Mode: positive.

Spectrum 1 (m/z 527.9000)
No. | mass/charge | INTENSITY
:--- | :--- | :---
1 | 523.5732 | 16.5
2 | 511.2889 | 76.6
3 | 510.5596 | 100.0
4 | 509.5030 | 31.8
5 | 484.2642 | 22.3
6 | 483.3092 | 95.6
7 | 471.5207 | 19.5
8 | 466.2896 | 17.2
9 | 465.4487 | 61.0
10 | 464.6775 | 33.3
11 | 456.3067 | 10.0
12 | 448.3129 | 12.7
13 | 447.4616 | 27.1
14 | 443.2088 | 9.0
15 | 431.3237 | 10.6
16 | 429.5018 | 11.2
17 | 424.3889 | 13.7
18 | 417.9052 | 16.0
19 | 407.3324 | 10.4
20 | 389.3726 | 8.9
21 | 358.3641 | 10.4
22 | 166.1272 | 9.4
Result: Likely inorganic or metal-containing ion. This scan alone may not settle the call. (p = 0.78). Retention time: 0.3 min.

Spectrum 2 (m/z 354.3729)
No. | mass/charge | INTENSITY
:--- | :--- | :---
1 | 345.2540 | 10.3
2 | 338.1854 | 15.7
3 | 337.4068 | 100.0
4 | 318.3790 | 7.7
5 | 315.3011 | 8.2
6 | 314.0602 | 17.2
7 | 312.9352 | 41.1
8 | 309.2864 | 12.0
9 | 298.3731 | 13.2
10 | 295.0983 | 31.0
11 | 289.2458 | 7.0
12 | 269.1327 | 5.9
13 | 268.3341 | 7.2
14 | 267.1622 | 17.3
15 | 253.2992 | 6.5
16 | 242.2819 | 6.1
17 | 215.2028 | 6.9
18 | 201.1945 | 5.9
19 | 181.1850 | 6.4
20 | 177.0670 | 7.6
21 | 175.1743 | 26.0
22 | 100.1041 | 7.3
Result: Likely siloxane background ion. This scan alone may not settle the call. (p = 0.93). Retention time: 2.2 min.

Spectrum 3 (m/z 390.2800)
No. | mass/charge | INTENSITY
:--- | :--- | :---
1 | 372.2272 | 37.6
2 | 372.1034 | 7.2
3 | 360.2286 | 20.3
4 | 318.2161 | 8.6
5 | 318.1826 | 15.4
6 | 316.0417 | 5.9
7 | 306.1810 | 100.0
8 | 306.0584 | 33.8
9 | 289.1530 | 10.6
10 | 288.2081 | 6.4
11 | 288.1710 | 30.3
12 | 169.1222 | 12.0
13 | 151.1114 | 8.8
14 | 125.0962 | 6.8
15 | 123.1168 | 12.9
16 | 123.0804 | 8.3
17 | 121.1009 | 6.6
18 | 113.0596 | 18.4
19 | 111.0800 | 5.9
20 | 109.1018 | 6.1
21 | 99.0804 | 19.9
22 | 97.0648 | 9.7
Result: By mass alone: 123.1168 C9H15+, 121.1009 C9H13+, 109.1018 C8H13+. No confident formula. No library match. Retention time: 6.7 min.

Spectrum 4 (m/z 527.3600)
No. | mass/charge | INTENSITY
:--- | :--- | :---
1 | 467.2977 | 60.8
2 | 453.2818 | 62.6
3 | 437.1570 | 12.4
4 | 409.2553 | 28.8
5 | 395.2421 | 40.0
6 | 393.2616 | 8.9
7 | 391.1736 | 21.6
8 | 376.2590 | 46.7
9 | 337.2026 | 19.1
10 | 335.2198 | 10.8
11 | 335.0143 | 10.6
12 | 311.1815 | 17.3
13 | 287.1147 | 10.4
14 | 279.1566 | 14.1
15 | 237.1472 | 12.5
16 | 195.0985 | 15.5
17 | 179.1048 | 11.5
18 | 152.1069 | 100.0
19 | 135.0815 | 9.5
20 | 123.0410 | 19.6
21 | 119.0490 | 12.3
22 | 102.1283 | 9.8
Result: By mass alone: 135.0815 C9H11O+, 102.1283 C6H16N+. No confident formula. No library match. Retention time: 8.7 min.

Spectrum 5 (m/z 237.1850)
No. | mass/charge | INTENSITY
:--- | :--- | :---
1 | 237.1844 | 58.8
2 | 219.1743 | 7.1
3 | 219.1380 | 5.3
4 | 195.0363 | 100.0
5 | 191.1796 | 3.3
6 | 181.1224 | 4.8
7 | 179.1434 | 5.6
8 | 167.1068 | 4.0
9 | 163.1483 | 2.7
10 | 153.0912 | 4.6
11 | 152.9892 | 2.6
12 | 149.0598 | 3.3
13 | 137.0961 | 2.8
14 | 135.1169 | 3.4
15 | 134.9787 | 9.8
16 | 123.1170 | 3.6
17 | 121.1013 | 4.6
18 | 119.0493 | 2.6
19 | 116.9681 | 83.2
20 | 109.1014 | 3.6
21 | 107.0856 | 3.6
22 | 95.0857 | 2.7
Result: C15H25O2+; most likely C15H24O2 as [M+H]+. No structure assigned. Much of the strong signal is not assigned to this ion. Retention time: 10.5 min.

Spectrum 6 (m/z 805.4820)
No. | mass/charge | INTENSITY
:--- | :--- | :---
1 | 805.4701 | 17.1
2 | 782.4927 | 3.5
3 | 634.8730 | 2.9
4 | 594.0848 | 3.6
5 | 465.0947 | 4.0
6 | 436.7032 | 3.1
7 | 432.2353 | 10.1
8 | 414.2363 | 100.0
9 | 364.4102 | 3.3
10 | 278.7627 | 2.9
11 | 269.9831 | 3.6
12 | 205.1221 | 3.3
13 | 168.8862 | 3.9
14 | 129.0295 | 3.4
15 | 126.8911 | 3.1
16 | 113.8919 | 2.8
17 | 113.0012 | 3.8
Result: C42H66N6NaO8+; most likely C21H33N3O4 as [2M+Na]+. No structure assigned. This ion alone may not settle the call. (p = 0.73). Retention time: 11.0 min.

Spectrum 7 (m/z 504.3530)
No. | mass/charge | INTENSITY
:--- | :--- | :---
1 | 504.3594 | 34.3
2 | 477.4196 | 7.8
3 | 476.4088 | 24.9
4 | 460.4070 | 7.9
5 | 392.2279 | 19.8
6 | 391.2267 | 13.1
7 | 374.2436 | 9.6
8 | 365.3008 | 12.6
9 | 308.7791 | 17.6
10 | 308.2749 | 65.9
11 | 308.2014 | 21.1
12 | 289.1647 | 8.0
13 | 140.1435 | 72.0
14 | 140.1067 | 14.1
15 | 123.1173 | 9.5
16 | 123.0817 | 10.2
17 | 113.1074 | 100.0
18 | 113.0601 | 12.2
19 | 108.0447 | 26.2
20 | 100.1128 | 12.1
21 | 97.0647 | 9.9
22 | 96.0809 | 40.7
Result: By mass alone: 140.1435 C9H18N+, 123.1173 C9H15+, 113.1074 C6H13N2+, 100.1128 C6H14N+, 96.0809 C6H10N+. No confident formula. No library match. Retention time: 11.2 min.

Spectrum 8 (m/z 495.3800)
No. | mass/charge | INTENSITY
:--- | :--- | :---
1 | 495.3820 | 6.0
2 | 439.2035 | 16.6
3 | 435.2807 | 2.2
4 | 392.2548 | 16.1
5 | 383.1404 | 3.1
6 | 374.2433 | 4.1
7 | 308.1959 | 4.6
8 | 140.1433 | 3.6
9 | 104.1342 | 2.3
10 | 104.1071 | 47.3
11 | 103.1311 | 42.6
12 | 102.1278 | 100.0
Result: By mass alone: 104.1071 C5H14NO+, 102.1278 C6H16N+. No confident formula. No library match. Retention time: 11.3 min.

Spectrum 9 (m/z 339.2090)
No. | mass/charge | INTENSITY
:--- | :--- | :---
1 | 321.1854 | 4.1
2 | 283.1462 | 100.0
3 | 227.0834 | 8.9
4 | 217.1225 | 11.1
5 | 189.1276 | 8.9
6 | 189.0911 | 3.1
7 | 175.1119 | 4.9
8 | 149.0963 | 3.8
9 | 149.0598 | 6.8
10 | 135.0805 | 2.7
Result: Mass differences fit C4H8 to 283.1462. Formula candidates: C18H31N2O2S+ 0.18. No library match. Retention time: 18.0 min.

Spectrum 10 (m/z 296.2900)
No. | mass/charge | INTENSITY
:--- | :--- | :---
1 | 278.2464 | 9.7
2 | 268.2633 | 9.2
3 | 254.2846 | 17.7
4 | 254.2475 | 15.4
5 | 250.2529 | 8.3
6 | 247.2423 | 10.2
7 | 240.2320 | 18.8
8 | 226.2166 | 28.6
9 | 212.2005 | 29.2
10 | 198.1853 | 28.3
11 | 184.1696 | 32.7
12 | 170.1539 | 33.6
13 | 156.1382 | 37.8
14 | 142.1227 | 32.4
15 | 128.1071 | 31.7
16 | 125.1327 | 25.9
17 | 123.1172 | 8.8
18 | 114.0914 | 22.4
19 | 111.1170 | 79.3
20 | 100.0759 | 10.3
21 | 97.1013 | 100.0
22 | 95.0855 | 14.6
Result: By mass alone: 95.0855 C7H11+. No confident formula. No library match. Retention time: 18.1 min.

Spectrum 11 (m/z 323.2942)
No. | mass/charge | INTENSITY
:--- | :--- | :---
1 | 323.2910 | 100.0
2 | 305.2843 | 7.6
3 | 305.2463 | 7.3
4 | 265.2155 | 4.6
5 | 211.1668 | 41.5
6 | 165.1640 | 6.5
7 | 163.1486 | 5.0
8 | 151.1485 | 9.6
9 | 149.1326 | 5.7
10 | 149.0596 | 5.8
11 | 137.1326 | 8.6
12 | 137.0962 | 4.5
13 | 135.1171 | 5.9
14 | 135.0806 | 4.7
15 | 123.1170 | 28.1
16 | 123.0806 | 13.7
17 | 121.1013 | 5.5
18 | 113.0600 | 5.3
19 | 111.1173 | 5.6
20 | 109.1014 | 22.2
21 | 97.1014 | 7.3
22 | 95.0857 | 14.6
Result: Mass differences fit H2O to 305.2843. By mass alone: 165.1640 C12H21+, 163.1486 C12H19+, 151.1485 C11H19+, 149.1326 C11H17+, 137.1326 C10H17+, 135.1171 C10H15+, 123.1170 C9H15+, 121.1013 C9H13+, 111.1173 C8H15+, 109.1014 C8H13+, 97.1014 C7H13+, 95.0857 C7H11+. No confident formula. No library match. Retention time: 19.8 min.

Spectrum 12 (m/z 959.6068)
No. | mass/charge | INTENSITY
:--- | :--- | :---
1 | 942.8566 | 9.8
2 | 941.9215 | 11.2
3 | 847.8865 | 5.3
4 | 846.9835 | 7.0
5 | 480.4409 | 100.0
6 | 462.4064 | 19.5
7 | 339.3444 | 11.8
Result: Tentatively the lipid LPE 18:1 (C23H46NO7P, [2M+H]+). This ion alone may not settle the call. (p = 0.57). Retention time: 21.6 min.
Fragment ions: 462.4064: C26H57NO3P+ | 480.4409: C30H58NO3+

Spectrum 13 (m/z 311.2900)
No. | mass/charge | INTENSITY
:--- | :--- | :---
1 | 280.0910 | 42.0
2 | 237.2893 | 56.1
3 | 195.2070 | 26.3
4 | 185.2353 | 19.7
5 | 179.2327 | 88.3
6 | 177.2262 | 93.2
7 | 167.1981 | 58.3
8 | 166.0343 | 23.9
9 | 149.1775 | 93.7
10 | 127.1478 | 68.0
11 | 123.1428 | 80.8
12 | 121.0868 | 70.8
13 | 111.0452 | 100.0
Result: Mass differences fit C2H2O3 to 237.2893. By mass alone: 111.0452 C6H7O2+. No confident formula. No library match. Retention time: 22.2 min.

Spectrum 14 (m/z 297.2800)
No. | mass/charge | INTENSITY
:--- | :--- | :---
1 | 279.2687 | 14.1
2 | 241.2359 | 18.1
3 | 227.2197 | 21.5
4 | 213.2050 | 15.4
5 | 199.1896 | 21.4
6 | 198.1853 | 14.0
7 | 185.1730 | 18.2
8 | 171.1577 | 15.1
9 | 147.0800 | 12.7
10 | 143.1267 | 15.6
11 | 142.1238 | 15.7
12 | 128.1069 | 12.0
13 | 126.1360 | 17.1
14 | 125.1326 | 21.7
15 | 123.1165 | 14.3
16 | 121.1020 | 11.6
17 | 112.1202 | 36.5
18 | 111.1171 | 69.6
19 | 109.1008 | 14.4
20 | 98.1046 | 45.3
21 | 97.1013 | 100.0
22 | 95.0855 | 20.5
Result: By mass alone: 125.1326 C9H17+, 123.1165 C9H15+, 111.1171 C8H15+, 109.1008 C8H13+, 97.1013 C7H13+, 95.0855 C7H11+. No confident formula. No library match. Retention time: 26.1 min.

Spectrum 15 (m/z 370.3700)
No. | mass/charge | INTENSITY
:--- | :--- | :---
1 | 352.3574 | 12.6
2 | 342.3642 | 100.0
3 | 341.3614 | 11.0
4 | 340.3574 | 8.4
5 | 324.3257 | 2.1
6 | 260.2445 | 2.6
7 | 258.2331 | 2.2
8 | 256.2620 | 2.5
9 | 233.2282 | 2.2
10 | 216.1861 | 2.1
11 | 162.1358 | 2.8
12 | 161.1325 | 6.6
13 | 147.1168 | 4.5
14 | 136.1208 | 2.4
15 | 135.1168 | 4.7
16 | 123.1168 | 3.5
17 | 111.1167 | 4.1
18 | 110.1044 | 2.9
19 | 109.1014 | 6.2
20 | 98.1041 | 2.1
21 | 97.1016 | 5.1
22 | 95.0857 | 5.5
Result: By mass alone: 161.1325 C12H17+, 109.1014 C8H13+, 97.1016 C7H13+, 95.0857 C7H11+. No confident formula. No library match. Retention time: 27.4 min.

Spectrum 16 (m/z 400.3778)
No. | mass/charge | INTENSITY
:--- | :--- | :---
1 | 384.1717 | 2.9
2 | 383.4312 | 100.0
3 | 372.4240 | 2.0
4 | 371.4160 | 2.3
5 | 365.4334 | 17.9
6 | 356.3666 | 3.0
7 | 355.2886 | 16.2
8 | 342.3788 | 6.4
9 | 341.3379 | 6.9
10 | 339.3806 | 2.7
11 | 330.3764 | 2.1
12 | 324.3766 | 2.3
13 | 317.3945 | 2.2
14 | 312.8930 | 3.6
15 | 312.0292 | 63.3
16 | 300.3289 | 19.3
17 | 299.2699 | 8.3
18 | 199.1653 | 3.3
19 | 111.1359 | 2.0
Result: The ion is C24H50NO3+. Much of the strong signal is not assigned to this ion. Retention time: 28.2 min.

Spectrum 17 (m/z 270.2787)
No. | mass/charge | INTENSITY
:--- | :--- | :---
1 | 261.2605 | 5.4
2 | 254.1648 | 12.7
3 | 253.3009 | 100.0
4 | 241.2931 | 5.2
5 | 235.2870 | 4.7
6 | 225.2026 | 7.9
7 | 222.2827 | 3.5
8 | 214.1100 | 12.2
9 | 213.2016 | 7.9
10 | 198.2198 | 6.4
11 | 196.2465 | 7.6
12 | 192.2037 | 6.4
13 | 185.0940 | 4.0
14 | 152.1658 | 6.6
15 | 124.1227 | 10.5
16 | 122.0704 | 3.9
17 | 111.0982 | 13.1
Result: Tentative composition C17H36NO+. Much of the strong signal is not assigned to this ion. Retention time: 29.6 min.

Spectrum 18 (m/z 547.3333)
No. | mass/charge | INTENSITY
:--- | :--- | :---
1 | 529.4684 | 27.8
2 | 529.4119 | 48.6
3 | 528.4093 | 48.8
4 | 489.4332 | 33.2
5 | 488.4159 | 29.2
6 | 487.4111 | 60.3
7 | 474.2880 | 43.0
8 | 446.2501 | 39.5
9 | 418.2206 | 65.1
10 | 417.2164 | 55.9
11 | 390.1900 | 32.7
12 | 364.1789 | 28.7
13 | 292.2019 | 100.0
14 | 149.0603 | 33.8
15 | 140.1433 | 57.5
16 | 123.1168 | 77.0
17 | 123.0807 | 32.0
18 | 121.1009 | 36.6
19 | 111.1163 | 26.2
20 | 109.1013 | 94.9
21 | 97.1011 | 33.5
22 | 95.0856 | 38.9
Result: By mass alone: 140.1433 C9H18N+, 123.1168 C9H15+, 121.1009 C9H13+, 111.1163 C8H15+, 109.1013 C8H13+, 97.1011 C7H13+, 95.0856 C7H11+. No confident formula. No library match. Retention time: 30.2 min.

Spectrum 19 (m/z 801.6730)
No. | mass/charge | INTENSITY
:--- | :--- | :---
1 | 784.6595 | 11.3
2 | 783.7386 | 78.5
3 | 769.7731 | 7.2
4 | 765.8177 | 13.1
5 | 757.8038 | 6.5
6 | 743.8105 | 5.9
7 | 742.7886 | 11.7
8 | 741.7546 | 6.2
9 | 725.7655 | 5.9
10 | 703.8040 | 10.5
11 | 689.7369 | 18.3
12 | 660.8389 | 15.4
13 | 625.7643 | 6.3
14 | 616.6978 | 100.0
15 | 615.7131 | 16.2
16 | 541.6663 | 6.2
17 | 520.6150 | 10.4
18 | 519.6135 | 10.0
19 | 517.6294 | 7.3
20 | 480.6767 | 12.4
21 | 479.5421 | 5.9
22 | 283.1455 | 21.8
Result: Tentative composition C54H89O4+. This ion alone may not settle the call. Much of the strong signal is not assigned to this ion. Retention time: 32.7 min.

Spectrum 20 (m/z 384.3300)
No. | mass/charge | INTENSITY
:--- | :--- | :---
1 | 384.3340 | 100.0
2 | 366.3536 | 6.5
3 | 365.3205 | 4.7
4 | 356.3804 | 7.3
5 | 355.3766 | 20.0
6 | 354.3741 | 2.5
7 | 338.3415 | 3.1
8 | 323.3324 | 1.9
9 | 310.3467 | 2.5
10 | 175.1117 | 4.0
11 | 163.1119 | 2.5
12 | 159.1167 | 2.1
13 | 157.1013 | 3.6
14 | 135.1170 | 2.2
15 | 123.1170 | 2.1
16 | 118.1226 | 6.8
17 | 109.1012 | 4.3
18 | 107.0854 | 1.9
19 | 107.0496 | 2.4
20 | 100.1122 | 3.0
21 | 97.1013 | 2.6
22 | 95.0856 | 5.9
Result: By mass alone: 159.1167 C12H15+, 157.1013 C12H13+, 135.1170 C10H15+, 123.1170 C9H15+, 118.1226 C6H16NO+, 109.1012 C8H13+, 107.0854 C8H11+, 100.1122 C6H14N+, 97.1013 C7H13+, 95.0856 C7H11+. No confident formula. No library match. Retention time: 32.7 min.

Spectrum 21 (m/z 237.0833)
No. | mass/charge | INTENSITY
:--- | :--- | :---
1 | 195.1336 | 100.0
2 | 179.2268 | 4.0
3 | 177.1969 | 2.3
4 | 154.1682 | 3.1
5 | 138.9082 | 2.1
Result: Reads as calcium adduct ion (CaC8H21O3S+). This scan alone may not settle the call. (p = 0.90). Retention time: 32.9 min.

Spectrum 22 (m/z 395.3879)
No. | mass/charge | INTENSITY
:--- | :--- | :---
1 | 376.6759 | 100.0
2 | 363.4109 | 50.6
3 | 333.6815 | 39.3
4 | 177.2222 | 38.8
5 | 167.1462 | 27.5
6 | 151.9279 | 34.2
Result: The ion is C26H51O2+. This scan alone may not settle the call. Much of the strong signal is not assigned to this ion. Retention time: 33.9 min.

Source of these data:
Organism or sample type: Homo sapiens
Acquired on: LTQ Orbitrap Velos
Run details: method: lipidomics LC-MS/MS positive mode, HSS T3 column, LTQ Orbitrap Velos; treatment: mock infection; material: primary human airway epithelial cells; time: 24 h
Project: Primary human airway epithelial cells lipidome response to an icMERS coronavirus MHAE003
